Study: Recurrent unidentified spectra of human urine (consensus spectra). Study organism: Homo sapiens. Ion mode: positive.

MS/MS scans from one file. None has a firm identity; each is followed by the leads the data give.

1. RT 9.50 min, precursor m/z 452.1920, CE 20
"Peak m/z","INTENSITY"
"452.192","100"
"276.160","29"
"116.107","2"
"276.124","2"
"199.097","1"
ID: Tentatively CC(C)NCC(O)COc1ccc(OC2OC(C(=O)O)C(O)C(O)C2O)c2ccccc12 or a related isomer (C22H29NO9, [M+H]+). Class: Organooxygen compounds.
Peak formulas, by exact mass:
  452.192 C22H30NO9+ precursor
  276.160 C16H22NO3+
  276.124 C15H18NO4+
  199.097 C10H15O4+
  116.107 C6H14NO+
Possible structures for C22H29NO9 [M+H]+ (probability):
  CC(C)NCC(O)COc1ccc(OC2OC(C(=O)O)C(O)C(O)C2O)c2ccccc12: 0.54
  CC(C)NCC(COc1ccc(O)c2ccccc12)OC1OC(C(=O)O)C(O)C(O)C1O: 0.11
  something else: 0.35

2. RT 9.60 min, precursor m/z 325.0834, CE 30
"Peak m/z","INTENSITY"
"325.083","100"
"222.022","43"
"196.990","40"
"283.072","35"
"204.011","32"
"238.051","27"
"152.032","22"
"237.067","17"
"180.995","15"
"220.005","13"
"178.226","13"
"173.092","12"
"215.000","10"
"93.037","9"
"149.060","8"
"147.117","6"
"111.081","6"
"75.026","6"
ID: Ion C12H18N2NaO5S+, likely [M+Na]+ of C12H18N2O5S; structure open.
Peak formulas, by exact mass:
  325.083 C12H18N2NaO5S+ precursor
  283.072 C10H16N2NaO4S+
  238.051 C9H13NNaO3S+
  237.067 C9H14N2NaO2S+
  222.022 C10H8NO3S+
  204.011 C10H6NO2S+
  196.990 C8H5O4S+
  173.092 C7H13N2O3+
  152.032 C5H7NNaO3+
  149.060 C9H9O2+
  147.117 C11H15+
  111.081 C7H11O+
  93.037 C3H9OS+
  75.026 C3H7S+

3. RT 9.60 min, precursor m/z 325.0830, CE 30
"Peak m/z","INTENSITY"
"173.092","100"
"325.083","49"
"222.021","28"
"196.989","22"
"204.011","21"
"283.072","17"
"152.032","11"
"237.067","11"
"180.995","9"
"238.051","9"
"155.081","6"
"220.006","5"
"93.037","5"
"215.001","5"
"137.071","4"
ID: Ion C12H18N2NaO5S+, likely [M+Na]+ of C12H18N2O5S; structure open.
Peak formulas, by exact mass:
  325.083 C12H18N2NaO5S+ precursor
  283.072 C10H16N2NaO4S+
  238.051 C9H13NNaO3S+
  237.067 C9H14N2NaO2S+
  220.006 C10H6NO3S+
  215.001 C8H7O5S+
  180.995 C8H5O3S+
  173.092 C7H13N2O3+
  155.081 C7H11N2O2+
  152.032 C5H7NNaO3+
  137.071 C7H9N2O+
  93.037 C3H9OS+

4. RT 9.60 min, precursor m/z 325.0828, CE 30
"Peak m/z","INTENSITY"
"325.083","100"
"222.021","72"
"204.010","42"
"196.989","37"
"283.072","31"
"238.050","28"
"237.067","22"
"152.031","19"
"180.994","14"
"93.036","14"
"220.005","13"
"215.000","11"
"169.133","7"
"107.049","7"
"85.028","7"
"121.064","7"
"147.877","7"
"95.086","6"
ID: Ion formula C12H18N2NaO5S+; adduct and structure open. Another ion of the same compound would help confirm this.

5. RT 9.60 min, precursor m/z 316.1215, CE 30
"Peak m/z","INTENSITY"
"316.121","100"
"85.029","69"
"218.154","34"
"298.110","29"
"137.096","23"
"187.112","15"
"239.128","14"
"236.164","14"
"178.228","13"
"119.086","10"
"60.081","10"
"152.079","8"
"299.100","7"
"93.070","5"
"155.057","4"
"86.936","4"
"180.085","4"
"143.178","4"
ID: Best ion formula, uncertain: C14H22NO5S+. This scan alone may not settle the call.
Peak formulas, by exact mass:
  316.121 C14H22NO5S+ precursor
  298.110 C14H20NO4S+
  239.128 C13H19O4+
  236.164 C14H22NO2+
  218.154 C14H20NO+
  187.112 C13H15O+
  180.085 C10H14NS+
  137.096 C9H13O+
  119.086 C9H11+
  93.070 C7H9+
  85.029 C4H5O2+
  60.081 C3H10N+

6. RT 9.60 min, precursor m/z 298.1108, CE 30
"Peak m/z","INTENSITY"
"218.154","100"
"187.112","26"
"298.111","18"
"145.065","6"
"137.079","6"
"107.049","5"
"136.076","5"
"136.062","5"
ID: Ion C14H20NO4S+, likely [M+H]+ of C14H19NO4S; structure open. Class: Organic sulfuric acids and derivatives.
Peak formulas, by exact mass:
  298.111 C14H20NO4S+ precursor
  218.154 C14H20NO+
  187.112 C13H15O+
  145.065 C10H9O+
  136.076 C8H10NO+
  107.049 C7H7O+

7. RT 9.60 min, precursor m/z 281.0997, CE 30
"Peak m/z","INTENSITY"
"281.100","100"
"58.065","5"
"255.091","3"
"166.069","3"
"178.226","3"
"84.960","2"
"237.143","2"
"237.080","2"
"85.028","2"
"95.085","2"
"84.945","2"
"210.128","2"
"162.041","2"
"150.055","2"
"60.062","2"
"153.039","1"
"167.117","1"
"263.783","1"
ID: By mass alone: 162.041 C6H4N5O+, 95.085 C7H11+, 85.028 C4H5O2+, 58.065 C3H8N+.

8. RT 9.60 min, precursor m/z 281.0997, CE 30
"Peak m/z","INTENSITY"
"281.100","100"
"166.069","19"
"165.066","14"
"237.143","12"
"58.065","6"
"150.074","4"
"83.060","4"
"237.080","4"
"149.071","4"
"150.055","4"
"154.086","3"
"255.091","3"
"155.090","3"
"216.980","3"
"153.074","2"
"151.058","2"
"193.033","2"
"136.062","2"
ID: By mass alone: 165.066 C8H9N2O2+, 136.062 C5H6N5+, 83.060 C4H7N2+, 58.065 C3H8N+.

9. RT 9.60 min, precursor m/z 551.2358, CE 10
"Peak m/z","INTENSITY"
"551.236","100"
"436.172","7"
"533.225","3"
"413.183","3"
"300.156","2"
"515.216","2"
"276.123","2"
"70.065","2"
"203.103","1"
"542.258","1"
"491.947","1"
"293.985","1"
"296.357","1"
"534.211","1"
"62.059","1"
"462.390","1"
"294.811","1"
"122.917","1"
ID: Ion C25H35N4O10+, likely [M+H]+ of C25H34N4O10; structure open. This scan alone may not settle the call.
Peak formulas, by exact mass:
  551.236 C25H35N4O10+ precursor
  533.225 C25H33N4O9+
  515.216 C25H31N4O8+
  436.172 C20H26N3O8+
  413.183 C21H25N4O5+
  300.156 C13H22N3O5+
  276.123 C15H18NO4+
  203.103 C8H15N2O4+
  70.065 C4H8N+

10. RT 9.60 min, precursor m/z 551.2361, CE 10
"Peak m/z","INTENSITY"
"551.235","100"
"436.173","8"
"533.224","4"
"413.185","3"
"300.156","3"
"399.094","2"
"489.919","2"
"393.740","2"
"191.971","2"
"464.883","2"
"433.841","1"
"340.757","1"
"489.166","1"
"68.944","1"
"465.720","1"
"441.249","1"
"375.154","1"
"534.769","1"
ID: Ion C25H35N4O10+, likely [M+H]+ of C25H34N4O10; structure open. This scan alone may not settle the call.
Peak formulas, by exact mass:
  551.235 C25H35N4O10+ precursor
  533.224 C25H33N4O9+
  436.173 C20H26N3O8+
  413.185 C23H27NO6+•
  375.154 C16H25NO9+•
  300.156 C13H22N3O5+

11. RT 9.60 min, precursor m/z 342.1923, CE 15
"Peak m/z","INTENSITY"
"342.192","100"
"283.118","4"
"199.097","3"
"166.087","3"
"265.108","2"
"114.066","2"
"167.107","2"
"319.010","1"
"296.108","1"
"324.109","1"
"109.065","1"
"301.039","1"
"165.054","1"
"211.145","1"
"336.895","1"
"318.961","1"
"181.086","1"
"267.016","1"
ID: Mass differences fit C3H9N to 283.118. By mass alone: 167.107 C10H15O2+, 166.087 C9H12NO2+, 114.066 C4H8N3O+, 109.065 C7H9O+. Formula candidates: C17H28NO6+ (score 0.10, explains 47%).

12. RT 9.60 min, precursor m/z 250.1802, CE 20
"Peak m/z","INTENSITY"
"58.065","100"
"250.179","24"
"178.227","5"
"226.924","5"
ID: [M+H]+ of C15H23NO2; best candidate, uncertain: N,O-Desmethyltramadol, CN(C)CC1CCCCC1(O)c1cccc(O)c1.
Peak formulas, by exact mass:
  250.179 C15H24NO2+ precursor
  58.065 C3H8N+
Possible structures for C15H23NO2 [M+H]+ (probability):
  N,O-Desmethyltramadol, CN(C)CC1CCCCC1(O)c1cccc(O)c1: 0.69
  something else: 0.31

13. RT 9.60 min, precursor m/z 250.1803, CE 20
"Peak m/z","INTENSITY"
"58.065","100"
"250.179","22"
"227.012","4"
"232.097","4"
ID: [M+H]+ of C15H23NO2; best candidate, uncertain: N,O-Desmethyltramadol, CN(C)CC1CCCCC1(O)c1cccc(O)c1. This scan alone may not settle the call.
Peak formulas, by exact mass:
  250.179 C15H24NO2+ precursor
  58.065 C3H8N+
Possible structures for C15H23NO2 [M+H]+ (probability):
  N,O-Desmethyltramadol, CN(C)CC1CCCCC1(O)c1cccc(O)c1: 0.67
  something else: 0.33

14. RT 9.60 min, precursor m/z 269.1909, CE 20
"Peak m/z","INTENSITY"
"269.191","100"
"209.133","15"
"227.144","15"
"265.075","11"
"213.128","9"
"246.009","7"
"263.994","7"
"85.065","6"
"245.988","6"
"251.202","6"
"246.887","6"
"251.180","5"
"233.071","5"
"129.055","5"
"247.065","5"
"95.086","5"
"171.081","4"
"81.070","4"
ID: Mass differences fit H2O to 251.180, C3H6 to 227.144, C4H8 to 213.128. By mass alone: 95.086 C7H11+, 85.065 C5H9O+, 81.070 C6H9+.

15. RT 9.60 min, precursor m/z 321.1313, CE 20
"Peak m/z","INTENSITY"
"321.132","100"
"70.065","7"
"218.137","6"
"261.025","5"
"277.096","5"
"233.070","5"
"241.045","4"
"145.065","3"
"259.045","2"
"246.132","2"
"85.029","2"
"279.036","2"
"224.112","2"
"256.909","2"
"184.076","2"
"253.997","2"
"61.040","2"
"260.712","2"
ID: By mass alone: 85.029 C4H5O2+, 70.065 C4H8N+. Possible markers: 70.065 (proline immonium).

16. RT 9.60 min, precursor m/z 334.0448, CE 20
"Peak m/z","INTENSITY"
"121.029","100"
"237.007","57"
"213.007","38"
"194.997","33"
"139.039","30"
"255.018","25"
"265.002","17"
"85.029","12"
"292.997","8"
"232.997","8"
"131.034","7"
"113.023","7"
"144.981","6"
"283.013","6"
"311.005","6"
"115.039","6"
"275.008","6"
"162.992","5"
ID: Probably not a sample metabolite as such: calcium adduct ion, CaC10H16NO9+.

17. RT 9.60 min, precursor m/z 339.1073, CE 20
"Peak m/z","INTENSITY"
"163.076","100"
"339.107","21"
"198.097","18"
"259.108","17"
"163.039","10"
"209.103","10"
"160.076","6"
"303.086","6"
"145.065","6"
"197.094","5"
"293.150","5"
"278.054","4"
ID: Ion formula C16H19O8+; adduct and structure open. This scan alone may not settle the call.
Peak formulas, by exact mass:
  339.107 C16H19O8+ precursor
  303.086 C16H15O6+
  163.076 C10H11O2+
  163.039 C9H7O3+
  145.065 C10H9O+

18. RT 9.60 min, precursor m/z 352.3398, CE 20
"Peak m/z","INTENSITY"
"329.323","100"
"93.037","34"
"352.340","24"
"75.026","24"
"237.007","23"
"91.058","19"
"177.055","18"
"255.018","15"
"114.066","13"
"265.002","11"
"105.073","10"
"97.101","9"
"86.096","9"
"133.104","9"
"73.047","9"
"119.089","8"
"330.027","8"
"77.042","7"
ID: By mass alone: 114.066 C4H8N3O+, 97.101 C7H13+, 86.096 C5H12N+.

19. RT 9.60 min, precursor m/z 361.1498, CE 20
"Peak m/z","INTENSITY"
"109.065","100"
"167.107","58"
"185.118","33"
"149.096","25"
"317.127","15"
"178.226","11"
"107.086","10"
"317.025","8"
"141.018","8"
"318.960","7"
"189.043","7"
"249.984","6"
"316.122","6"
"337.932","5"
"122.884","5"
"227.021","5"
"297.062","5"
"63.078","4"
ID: Ion C16H25O9+, likely [M+H]+ of C16H24O9; structure open. This scan alone may not settle the call.
Peak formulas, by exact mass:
  185.118 C10H17O3+
  167.107 C10H15O2+
  149.096 C10H13O+
  141.018 C6H5O4+
  109.065 C7H9O+
  107.086 C8H11+

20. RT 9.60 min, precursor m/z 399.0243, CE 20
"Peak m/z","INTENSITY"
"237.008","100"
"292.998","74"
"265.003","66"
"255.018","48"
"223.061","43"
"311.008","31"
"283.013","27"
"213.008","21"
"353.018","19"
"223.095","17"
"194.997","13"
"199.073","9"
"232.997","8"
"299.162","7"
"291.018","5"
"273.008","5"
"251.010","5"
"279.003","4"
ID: Mass differences fit CH2O2 to 353.018. Formula candidates: C12H17O11P2+ (score 0.40, explains 86%); C17H13NaO8P+ (score 0.22, explains 86%); C18H13ClNaO7+ (score 0.13, explains 86%).

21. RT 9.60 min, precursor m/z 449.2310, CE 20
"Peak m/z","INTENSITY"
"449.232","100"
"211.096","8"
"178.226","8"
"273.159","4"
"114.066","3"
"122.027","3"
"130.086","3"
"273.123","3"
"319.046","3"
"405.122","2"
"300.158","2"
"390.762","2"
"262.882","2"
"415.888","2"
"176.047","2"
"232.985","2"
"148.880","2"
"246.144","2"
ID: By mass alone: 130.086 C6H12NO2+, 114.066 C4H8N3O+.

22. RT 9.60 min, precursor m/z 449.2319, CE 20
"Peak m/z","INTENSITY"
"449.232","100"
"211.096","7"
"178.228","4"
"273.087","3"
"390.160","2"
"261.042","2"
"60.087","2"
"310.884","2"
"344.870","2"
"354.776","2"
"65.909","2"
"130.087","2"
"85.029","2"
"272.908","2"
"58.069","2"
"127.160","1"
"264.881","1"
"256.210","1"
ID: By mass alone: 130.087 C6H12NO2+, 85.029 C4H5O2+.

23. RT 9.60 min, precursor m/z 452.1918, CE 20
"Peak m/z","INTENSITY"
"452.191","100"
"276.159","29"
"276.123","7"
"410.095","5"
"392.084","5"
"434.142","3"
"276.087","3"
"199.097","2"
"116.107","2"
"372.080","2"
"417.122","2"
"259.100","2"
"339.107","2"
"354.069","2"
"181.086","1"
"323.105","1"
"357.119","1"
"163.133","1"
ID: Best ion formula, uncertain: C22H30NO9+. This scan alone may not settle the call.
Peak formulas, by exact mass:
  452.191 C22H30NO9+ precursor
  357.119 C16H21O9+
  276.159 C16H22NO3+
  276.123 C15H18NO4+
  276.087 C14H14NO5+
  199.097 C10H15O4+
  181.086 C10H13O3+
  163.133 C8H19O3+
  116.107 C6H14NO+

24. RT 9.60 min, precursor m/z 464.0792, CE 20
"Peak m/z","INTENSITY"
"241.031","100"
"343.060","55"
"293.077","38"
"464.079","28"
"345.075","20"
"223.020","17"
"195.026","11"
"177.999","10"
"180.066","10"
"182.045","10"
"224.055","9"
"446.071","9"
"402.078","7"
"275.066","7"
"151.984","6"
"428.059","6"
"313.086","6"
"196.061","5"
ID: Ion C16H22N3O9S2+, likely [M+H]+ of C16H21N3O9S2; structure open.
Peak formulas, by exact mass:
  464.079 C16H22N3O9S2+ precursor
  446.071 C16H20N3O8S2+
  428.059 C16H18N3O7S2+
  345.075 C13H17N2O7S+
  343.060 C13H15N2O7S+
  313.086 C13H17N2O5S+
  275.066 C13H11N2O5+
  224.055 C10H10NO5+
  196.061 C9H10NO4+
  182.045 C8H8NO4+
  180.066 C9H10NO3+

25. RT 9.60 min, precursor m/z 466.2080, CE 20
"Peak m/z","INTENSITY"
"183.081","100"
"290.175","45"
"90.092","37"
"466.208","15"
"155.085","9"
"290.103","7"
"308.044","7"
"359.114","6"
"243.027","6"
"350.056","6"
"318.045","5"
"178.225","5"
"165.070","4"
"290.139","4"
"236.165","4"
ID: Ion C23H32NO9+, likely [M+H]+ of C23H31NO9; structure open.
Peak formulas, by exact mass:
  466.208 C23H32NO9+ precursor
  290.175 C17H24NO3+
  290.139 C16H20NO4+
  290.103 C15H16NO5+
  236.165 C14H22NO2+
  183.081 C13H11O+
  165.070 C13H9+
  155.085 C12H11+
  90.092 C4H12NO+
